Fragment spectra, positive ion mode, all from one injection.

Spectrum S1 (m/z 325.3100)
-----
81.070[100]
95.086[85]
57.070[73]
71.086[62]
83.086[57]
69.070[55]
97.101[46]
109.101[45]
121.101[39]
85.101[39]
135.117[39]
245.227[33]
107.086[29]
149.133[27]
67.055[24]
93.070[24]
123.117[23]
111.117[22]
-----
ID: Likely the lipid FA 21:1 (C21H40O2, [M+H]+). It comes off at 340 s.
Peak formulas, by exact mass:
  245.227 C18H29+ (loss of C3H12O2)
  149.133 C11H17+ (loss of C10H24O2)
  135.117 C10H15+ (loss of C11H26O2)
  123.117 C9H15+
  111.117 C8H15+
  109.101 C8H13+
  107.086 C8H11+
  97.101 C7H13+
  95.086 C7H11+
  93.070 C7H9+
  85.101 C6H13+
  83.086 C6H11+
  81.070 C6H9+
  71.086 C5H11+
  69.070 C5H9+
  67.055 C5H7+
  57.070 C4H9+

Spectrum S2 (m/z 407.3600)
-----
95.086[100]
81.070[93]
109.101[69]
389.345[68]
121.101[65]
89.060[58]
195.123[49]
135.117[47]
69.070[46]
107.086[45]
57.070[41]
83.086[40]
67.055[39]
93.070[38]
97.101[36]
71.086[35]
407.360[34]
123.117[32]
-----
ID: Fragments with one fitting formula: 135.117 C10H15+, 123.117 C9H15+, 109.101 C8H13+, 107.086 C8H11+, 97.101 C7H13+, 95.086 C7H11+, 93.070 C7H9+, 89.060 C4H9O2+, 83.086 C6H11+, 81.070 C6H9+, 71.086 C5H11+, 69.070 C5H9+, 67.055 C5H7+, 57.070 C4H9+. Possible markers: 89.060 (polyethylene glycol unit). It comes off at 340 s.

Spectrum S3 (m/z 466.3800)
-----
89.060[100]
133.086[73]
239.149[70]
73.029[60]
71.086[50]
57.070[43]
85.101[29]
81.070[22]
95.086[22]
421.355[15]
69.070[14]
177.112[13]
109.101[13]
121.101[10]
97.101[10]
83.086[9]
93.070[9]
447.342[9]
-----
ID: Fragments with one fitting formula: 109.101 C8H13+, 97.101 C7H13+, 95.086 C7H11+, 93.070 C7H9+, 89.060 C4H9O2+, 85.101 C6H13+, 83.086 C6H11+, 81.070 C6H9+, 73.029 C3H5O2+, 71.086 C5H11+, 69.070 C5H9+, 57.070 C4H9+. Possible markers: 89.060 (polyethylene glycol unit). It comes off at 341 s.

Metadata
Sample origin: Homo sapiens
Acquired on: Q Exactive
Material: vagina
Method: C18 positive ESI, Q Exactive
Clinical group: healthy
Extract: ethanol-water (9:1)
Study: Amerindians UrbanizationGradient
Tags: feces, urine, skin, urban
